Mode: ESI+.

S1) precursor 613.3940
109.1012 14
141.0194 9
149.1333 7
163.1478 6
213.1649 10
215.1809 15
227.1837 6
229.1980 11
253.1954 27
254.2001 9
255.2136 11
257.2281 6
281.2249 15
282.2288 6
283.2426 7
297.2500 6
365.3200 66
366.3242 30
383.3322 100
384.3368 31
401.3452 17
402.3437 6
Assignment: Ion C33H57O10+, likely [M+H]+ of C33H56O10; structure open. Observed at 5.4 min.

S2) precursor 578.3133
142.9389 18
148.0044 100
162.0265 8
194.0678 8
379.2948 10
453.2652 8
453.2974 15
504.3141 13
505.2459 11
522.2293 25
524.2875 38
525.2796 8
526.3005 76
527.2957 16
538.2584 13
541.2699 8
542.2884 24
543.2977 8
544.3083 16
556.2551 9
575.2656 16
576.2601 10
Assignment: Tentative composition C29H49NNaO7S+. This scan alone may not settle the call. Observed at 4.7 min.

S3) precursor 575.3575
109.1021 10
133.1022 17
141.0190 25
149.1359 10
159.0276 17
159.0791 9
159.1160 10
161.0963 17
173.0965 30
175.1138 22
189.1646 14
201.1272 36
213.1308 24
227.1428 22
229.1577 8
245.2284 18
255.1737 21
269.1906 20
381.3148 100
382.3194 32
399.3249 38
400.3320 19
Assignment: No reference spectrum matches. Formula: undetermined. Precursor loses C6H8O6 to 399.3249. Observed at 5.9 min.

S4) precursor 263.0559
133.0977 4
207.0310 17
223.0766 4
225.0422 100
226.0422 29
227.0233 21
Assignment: Likely siloxane background ion. Observed at 4.6 min.

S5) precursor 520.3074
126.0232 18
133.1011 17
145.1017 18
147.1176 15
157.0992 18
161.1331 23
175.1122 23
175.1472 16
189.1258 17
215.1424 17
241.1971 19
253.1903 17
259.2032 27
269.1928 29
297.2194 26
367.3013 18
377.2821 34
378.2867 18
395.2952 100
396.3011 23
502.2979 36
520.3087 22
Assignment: Tentative composition C29H46NO5S+. This scan alone may not settle the call. Observed at 5.6 min.
Annotated peaks: 133.1011: C10H13+; 145.1017: C11H13+; 147.1176: C11H15+; 161.1331: C12H17+; 175.1122: C12H15O+; 175.1472: C13H19+; 215.1424: C15H19O+; 269.1928: C16H29OS+; 395.2952: C27H39O2+; 502.2979: C29H44NO4S+; 520.3087: precursor

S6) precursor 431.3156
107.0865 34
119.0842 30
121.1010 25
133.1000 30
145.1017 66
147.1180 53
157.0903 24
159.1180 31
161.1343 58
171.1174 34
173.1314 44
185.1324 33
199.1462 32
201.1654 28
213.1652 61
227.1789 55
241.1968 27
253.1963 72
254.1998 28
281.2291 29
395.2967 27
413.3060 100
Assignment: Tentative composition C27H43O4+. Another ion of the same compound would help confirm this. Observed at 5.0 min.

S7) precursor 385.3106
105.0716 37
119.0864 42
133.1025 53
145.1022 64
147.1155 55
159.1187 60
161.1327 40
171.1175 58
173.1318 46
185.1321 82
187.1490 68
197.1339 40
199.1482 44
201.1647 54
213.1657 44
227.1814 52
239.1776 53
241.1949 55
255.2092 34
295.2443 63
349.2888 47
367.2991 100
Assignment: The ion is C26H41O2+. Observed at 5.7 min.

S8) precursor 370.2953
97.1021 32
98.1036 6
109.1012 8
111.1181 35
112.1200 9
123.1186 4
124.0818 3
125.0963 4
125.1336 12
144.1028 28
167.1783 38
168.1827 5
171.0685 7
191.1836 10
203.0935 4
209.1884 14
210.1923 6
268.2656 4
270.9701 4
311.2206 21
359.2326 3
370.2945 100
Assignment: Tentative composition C21H40NO4+. Observed at 5.2 min.

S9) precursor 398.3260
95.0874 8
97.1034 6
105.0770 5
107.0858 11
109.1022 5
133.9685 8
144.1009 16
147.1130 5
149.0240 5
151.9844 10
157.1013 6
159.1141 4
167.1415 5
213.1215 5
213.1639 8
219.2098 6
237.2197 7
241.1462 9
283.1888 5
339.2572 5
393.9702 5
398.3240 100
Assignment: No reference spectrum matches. Formula: undetermined. By mass alone: 157.1013 C12H13+, 147.1130 C6H15N2O2+, 107.0858 C8H11+. Observed at 5.7 min.

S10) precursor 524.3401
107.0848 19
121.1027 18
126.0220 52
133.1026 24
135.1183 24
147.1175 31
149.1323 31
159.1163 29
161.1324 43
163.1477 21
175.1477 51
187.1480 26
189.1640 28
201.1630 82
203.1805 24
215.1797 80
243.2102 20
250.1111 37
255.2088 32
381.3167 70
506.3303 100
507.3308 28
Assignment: Tentatively 3alpha,7alpha-dihydroxy-5beta-cholestan-26-oyl taurine, CC(CCCC(C)C1CCC2C3C(O)CC4CC(O)CCC4(C)C3CCC12C)C(=O)NCCS(=O)(=O)O or a related isomer (C29H51NO6S, [M+H-H2O]+). Class: Steroids and steroid derivatives. Observed at 5.3 min.
Annotated peaks: 107.0848: C8H11+; 126.0220: C2H8NO3S+; 147.1175: C11H15+; 149.1323: C11H17+; 159.1163: C12H15+; 161.1324: C12H17+; 163.1477: C12H19+; 175.1477: C13H19+; 187.1480: C14H19+; 189.1640: C14H21+; 201.1630: C15H21+; 215.1797: C16H23+; 243.2102: C18H27+; 250.1111: C10H20NO4S+; 506.3303: C29H48NO4S+
Chance of each structure for C29H51NO6S [M+H-H2O]+: 3alpha,7alpha-dihydroxy-5beta-cholestan-26-oyl taurine, CC(CCCC(C)C1CCC2C3C(O)CC4CC(O)CCC4(C)C3CCC12C)C(=O)NCCS(=O)(=O)O: 0.41; other: 0.59

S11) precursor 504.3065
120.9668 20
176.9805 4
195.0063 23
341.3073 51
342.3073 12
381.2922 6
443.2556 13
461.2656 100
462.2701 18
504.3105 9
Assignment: The ion is C23H48NNaO7P+. Observed at 6.3 min.

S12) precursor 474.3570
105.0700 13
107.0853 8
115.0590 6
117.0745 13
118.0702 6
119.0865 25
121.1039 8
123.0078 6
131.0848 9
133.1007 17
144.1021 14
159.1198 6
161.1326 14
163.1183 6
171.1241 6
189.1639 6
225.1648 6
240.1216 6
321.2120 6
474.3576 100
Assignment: The ion is C29H48NO4+. Observed at 6.0 min.

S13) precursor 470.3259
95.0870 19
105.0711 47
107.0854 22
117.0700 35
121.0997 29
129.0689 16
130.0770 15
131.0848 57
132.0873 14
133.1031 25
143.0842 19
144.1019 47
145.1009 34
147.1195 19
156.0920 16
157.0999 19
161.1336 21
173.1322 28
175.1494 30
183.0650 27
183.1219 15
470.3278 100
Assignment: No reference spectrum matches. Formula: undetermined. By mass alone: 173.1322 C13H17+, 145.1009 C11H13+, 144.1019 C7H14NO2+, 117.0700 C9H9+, 107.0854 C8H11+. Observed at 5.8 min.

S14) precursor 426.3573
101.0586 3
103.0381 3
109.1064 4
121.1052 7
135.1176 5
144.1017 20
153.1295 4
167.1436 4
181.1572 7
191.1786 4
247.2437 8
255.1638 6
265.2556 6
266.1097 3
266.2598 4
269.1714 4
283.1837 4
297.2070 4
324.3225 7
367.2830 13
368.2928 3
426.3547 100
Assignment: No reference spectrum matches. Formula: undetermined. Precursor loses C3H9N to 367.2830. By mass alone: 167.1436 C11H19O+, 144.1017 C7H14NO2+. Observed at 6.2 min.

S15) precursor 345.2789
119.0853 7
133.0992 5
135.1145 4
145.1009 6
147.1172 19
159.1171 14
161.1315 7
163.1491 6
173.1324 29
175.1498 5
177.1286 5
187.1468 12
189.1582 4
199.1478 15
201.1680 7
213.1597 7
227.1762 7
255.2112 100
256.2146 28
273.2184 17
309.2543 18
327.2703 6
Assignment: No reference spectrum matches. Tentative formulas, best first: C23H37O2+ 0.93. If C23H37O2+: main product ions: 255.2112 C19H27+, 199.1478 C15H19+, 173.1324 C13H17+, 161.1315 C12H17+, 159.1171 C12H15+, 147.1172 C11H15+, 145.1009 C11H13+, 119.0853 C9H11+. Observed at 5.5 min.

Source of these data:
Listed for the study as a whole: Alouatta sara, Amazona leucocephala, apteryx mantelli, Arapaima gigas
Acquired on: maXis
Extract: methanol (100%)
Material: gall bladder
Order: ciconiiformes
Method: positive ESI, C18, maXis qTOF
Project: BileAcid - AnimalExtracts 88 positive
